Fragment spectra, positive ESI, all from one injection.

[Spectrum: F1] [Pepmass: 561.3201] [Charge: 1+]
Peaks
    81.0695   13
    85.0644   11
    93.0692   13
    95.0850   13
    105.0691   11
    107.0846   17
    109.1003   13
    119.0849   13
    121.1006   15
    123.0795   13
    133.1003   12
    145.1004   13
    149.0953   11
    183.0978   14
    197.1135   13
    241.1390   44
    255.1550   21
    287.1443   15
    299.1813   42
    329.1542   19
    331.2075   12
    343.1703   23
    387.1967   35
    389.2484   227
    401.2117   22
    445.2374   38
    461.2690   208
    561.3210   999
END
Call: Low-mass fragments fit 145.1004 C11H13+, 133.1003 C10H13+, 123.0795 C8H11O+, 121.1006 C9H13+, 119.0849 C9H11+, 109.1003 C8H13+, 107.0846 C8H11+, 95.0850 C7H11+, 93.0692 C7H9+, 81.0695 C6H9+. No formula scored well. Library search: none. RT 9.1 min.

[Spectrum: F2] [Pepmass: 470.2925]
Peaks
    103.0746   288 C5H11O2+
    117.0538   72 C5H9O3+
    117.0901   169 C6H13O2+
    147.1005   210 C7H15O3+
    159.0641   999 C7H11O4+
    160.0675   395
    161.0687   395
    161.1159   51 C8H17O3+
    194.0504   36
    215.0555   86
    275.1106   142
    276.1141   106
    277.1158   218
    289.1624   43
    393.1626   106
END
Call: Likely formula C21H40O10 ([M+NH4]+, ion C21H44NO10+). This scan alone may not settle the call. (p = 0.92). RT 7.3 min.

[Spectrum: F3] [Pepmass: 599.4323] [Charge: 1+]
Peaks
    97.0643   38
    99.0798   64 C6H11O+
    101.0956   42 C6H13O+
    115.0747   162 C6H11O2+
    117.0903   999 C6H13O2+
    175.1318   307 C9H19O3+
    233.1732   78 C12H25O4+
    545.2959   31
    563.3052   60
    581.3163   58
END
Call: [M+H]+ of C30H62O11; best candidate, uncertain: PPG (10), CC(O)COC(C)COC(C)COC(C)COC(C)COC(C)COC(C)COC(C)COC(C)COC(C)CO. Likely class: Organooxygen compounds. (p = 0.50). RT 8.7 min.
Candidates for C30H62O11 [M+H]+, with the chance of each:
PPG (10), CC(O)COC(C)COC(C)COC(C)COC(C)COC(C)COC(C)COC(C)COC(C)COC(C)CO, p=0.50
CC(O)COC(C)COC(C)COC(C)COC(C)COCC(C)OCC(C)OCC(C)OCC(C)OCC(C)O, p=0.09
something else, p=0.41

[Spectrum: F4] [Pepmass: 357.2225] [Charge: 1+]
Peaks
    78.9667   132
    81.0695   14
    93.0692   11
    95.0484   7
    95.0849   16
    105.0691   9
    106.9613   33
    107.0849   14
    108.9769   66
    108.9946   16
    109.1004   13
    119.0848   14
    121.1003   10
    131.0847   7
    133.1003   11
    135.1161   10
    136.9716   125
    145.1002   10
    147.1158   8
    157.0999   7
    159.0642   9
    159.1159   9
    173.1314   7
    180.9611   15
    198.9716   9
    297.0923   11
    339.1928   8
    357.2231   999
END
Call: Ion formula C17H34NaO6+; adduct and structure open. Another ion of the same compound would help confirm this. RT 9.2 min.

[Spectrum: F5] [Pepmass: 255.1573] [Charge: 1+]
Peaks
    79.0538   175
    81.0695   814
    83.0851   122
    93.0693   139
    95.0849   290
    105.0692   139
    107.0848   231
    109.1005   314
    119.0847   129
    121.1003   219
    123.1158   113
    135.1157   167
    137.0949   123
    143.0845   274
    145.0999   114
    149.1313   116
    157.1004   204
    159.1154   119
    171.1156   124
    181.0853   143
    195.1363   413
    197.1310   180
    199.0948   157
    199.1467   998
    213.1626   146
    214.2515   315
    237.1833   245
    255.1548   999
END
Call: Neutral losses: C4H8 to 199.0948, C2H4O2 to 195.1363, C5H8O4 to 123.1158, C6H10O4 to 109.1005. Low-mass fragments fit 149.1313 C11H17+, 137.0949 C9H13O+, 135.1157 C10H15+, 123.1158 C9H15+, 121.1003 C9H13+, 119.0847 C9H11+, 109.1005 C8H13+, 107.0848 C8H11+, 105.0692 C8H9+, 95.0849 C7H11+, 93.0693 C7H9+, 83.0851 C6H11+, 81.0695 C6H9+, 79.0538 C6H7+. No formula scored well. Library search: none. RT 8.8 min.

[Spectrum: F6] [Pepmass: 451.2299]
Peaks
    81.0695   124 C6H9+
    83.0488   90 C5H7O+
    83.0851   183 C6H11+
    85.0643   58 C5H9O+
    93.0693   84 C7H9+
    95.0849   133 C7H11+
    97.0642   95 C6H9O+
    97.1006   544 C7H13+
    101.0591   150 C5H9O2+
    105.0693   57 C8H9+
    107.0849   164 C8H11+
    109.1005   119 C8H13+
    117.0539   72 C5H9O3+
    119.0849   88 C9H11+
    121.1004   108 C9H13+
    123.1160   54 C9H15+
    125.0590   81 C7H9O2+
    125.0953   878 C8H13O+
    133.1003   69 C10H13+
    135.1159   67 C10H15+
    137.0952   106 C9H13O+
    143.0694   417 C7H11O3+
    143.1058   999 C8H15O2+
    145.1005   63 C11H13+
    147.1159   62 C11H15+
    149.0224   123 C8H5O3+
    159.1158   58 C12H15+
    433.2895   64
END
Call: Likely formula C24H34O8 ([M+H]+, ion C24H35O8+). (p = 0.82). RT 9.5 min.

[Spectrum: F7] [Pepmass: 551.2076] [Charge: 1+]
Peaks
    81.0695   20 C6H9+
    85.0645   21 C5H9O+
    87.0436   112 C4H7O2+
    93.0692   19 C7H9+
    95.0487   20 C6H7O+
    95.0851   26 C7H11+
    97.0643   13 C6H9O+
    105.0692   14 C8H9+
    107.0850   24 C8H11+
    109.0644   16 C7H9O+
    109.1005   27 C8H13+
    119.0846   16 C9H11+
    121.0998   19 C9H13+
    133.1004   23 C10H13+
    135.0795   12 C9H11O+
    145.1004   19 C11H13+
    149.0953   12 C10H13O+
    163.1109   12 C11H15O+
    243.1097   25 C12H16N2NaO2+
    287.0983   27 C13H16N2NaO4+
    341.1454   13 C17H22N2NaO4+
    391.2438   34
    435.1602   21 C21H24N4NaO5+
    491.2216   15
    507.2180   106 C25H32N4NaO6+
    533.2941   26
    533.3231   26
    551.2076   999 C26H32N4NaO8+ (precursor)
END
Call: Likely formula C26H32N4O8 ([M+Na]+, ion C26H32N4NaO8+). Another ion of the same compound would help confirm this. (p = 0.78). RT 9.0 min.

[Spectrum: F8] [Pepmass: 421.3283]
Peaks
    79.0539   41 C6H7+
    81.0695   105 C6H9+
    83.0851   171 C6H11+
    85.0643   73 C5H9O+
    93.0693   140 C7H9+
    95.0849   182 C7H11+
    97.0641   46 C6H9O+
    97.1005   56 C7H13+
    105.0692   54 C8H9+
    107.0848   254 C8H11+
    109.1005   676 C8H13+
    111.1161   98 C8H15+
    119.0846   77 C9H11+
    121.1003   214 C9H13+
    123.1161   55 C9H15+
    125.0953   58 C8H13O+
    127.1109   999 C8H15O+
    133.1003   58 C10H13+
    135.1159   513 C10H15+
    145.1002   45 C11H13+
    149.0224   948 C8H5O3+
    149.1315   70 C11H17+
    153.1265   92 C10H17O+
    159.1157   42 C12H15+
    167.0328   193 C8H7O4+
    191.1779   65 C14H23+
    209.1884   88 C14H25O+
    403.2996   42
END
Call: Likely formula C26H44O4 ([M+H]+, ion C26H45O4+). (p = 0.77). RT 9.2 min.

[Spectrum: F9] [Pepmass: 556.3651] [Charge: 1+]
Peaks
    101.0591   999 C5H9O2+
    103.0747   749 C5H11O2+
    115.0745   49 C6H11O2+
    117.0902   264 C6H13O2+
    161.1162   133 C8H17O3+
    169.0849   37
    175.1319   62 C9H19O3+
    303.1782   51 C15H27O6+
    361.2198   59
END
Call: Ion formula probably C26H54NO11+. This spectrum alone may not be enough to confirm it. (p = 0.73). RT 9.1 min.

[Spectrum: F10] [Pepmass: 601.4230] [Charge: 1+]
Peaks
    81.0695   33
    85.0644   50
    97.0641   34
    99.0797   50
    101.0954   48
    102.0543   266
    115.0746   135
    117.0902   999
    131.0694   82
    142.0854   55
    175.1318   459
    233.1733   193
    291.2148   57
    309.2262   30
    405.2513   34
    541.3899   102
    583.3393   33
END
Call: Low-mass fragments fit 142.0854 C7H12NO2+, 131.0694 C6H11O3+, 117.0902 C6H13O2+, 115.0746 C6H11O2+, 102.0543 C4H8NO2+, 99.0797 C6H11O+. No formula scored well. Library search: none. RT 8.2 min.

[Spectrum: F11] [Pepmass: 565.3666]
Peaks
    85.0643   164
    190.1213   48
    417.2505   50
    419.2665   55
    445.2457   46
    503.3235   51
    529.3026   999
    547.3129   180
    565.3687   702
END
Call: Ion formula C30H54NaO8+; adduct and structure open. Another ion of the same compound would help confirm this. Some main peaks are unassigned, so the spectrum may be mixed. RT 8.2 min.

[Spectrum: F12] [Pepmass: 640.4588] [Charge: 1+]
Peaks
    81.0696   12 C6H9+
    84.0804   18
    85.0641   27 C5H9O+
    86.0961   26
    87.0437   18 C4H7O2+
    88.0754   12
    89.0591   56 C4H9O2+
    93.0693   12 C7H9+
    102.0907   15
    103.0382   59 C4H7O3+
    107.0849   15 C8H11+
    109.0642   14 C7H9O+
    114.0906   30
    133.0850   24 C6H13O3+
    212.2360   20 C14H30N+
    238.2512   28 C16H32N+
    240.2658   26
    256.2620   123 C16H34NO+
    300.2878   55 C18H38NO2+
    344.3149   31
    388.3398   276 C22H46NO4+
    432.3655   90 C24H50NO5+
    446.3447   54 C24H48NO6+
    490.3709   162 C26H52NO7+
    604.3435   28
    622.3478   26
    622.4534   17
    640.4600   999 C32H66NO11+ (precursor)
END
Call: Ion formula probably C32H66NO11+. This spectrum alone may not be enough to confirm it. (p = 0.73). RT 7.9 min.

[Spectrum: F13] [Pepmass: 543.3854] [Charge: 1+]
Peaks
    103.0747   999 C5H11O2+
    104.0779   244
    107.0848   156 C8H11+
    109.1004   110 C8H13+
    117.0902   360 C6H13O2+
    118.0935   111
    125.0952   151 C8H13O+
    127.1109   290 C8H15O+
    133.1002   78 C10H13+
    147.1158   89 C11H15+
    149.0951   183 C10H13O+
    155.1056   217 C9H15O2+
    161.1162   161 C8H17O3+
    163.1106   142 C11H15O+
    165.1263   181 C11H17O+
    175.1317   84 C9H19O3+
    175.1471   90 C13H19+
    183.1365   99 C11H19O2+
    193.1574   267 C13H21O+
    211.1676   190 C13H23O2+
    217.1576   78 C15H21O+
    221.1522   261 C14H21O2+
    301.2138   95
    319.2244   95
    453.3331   145 C30H45O3+
    471.3440   400 C30H47O4+
    489.3542   386 C30H49O5+
    507.3653   146 C30H51O6+
END
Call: Likely formula C30H54O8 ([M+H]+, ion C30H55O8+). (p = 0.89). RT 8.6 min.

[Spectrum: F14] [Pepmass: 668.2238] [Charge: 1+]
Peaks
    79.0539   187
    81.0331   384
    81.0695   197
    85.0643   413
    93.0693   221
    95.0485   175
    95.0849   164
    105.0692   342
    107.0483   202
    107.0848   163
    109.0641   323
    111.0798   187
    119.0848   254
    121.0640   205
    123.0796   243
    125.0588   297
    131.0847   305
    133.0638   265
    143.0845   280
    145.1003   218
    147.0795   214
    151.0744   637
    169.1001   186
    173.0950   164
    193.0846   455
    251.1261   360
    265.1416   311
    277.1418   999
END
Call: Low-mass fragments fit 169.1001 C13H13+, 151.0744 C9H11O2+, 145.1003 C11H13+, 143.0845 C11H11+, 131.0847 C10H11+, 125.0588 C7H9O2+, 123.0796 C8H11O+, 121.0640 C8H9O+, 119.0848 C9H11+, 111.0798 C7H11O+, 109.0641 C7H9O+, 107.0848 C8H11+, 107.0483 C7H7O+, 105.0692 C8H9+, 95.0849 C7H11+, 95.0485 C6H7O+, 93.0693 C7H9+, 85.0643 C5H9O+, 81.0695 C6H9+, 81.0331 C5H5O+, 79.0539 C6H7+. Ranked ion formulas (unconfirmed): C41H34NO8+ 0.18. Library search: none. RT 8.5 min.

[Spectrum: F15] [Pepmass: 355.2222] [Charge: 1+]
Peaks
    81.0696   47 C6H9+
    82.9888   142 H4O3P+
    83.0851   240 C6H11+
    90.9938   790
    93.0693   30
    95.0849   56 C7H11+
    101.0955   300 C6H13O+
    107.0849   34
    109.0042   821 C2H6O3P+
    109.1005   48 C8H13+
    119.0847   34
    119.1059   37
    121.1003   44 C9H13+
    127.0146   41 C2H8O4P+
    155.0457   82 C4H12O4P+
    165.0665   999 C6H14O3P+
    183.0769   266 C6H16O4P+
    209.0926   63 C8H18O4P+
    255.1340   229 C10H24O5P+
    265.1546   472 C12H26O4P+
    283.1651   61 C12H28O5P+
    295.1870   62
END
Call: Likely formula C16H35O6P ([M+H]+, ion C16H36O6P+). (p = 0.85). RT 9.3 min.
Candidates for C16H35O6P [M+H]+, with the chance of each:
CCCCOCCOP(OCCOCC)OCCOCCCC (in silico), p=0.10
something else, p=0.90

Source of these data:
Source given for the study: environmental samples
MS platform: Q Exactive
Preparation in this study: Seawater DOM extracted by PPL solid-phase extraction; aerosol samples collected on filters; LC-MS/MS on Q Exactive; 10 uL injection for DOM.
Run details: material: sea spray aerosol; setting: BEAST 2018 mesocosm experiment; bloom: 2; time: time point A
Dataset: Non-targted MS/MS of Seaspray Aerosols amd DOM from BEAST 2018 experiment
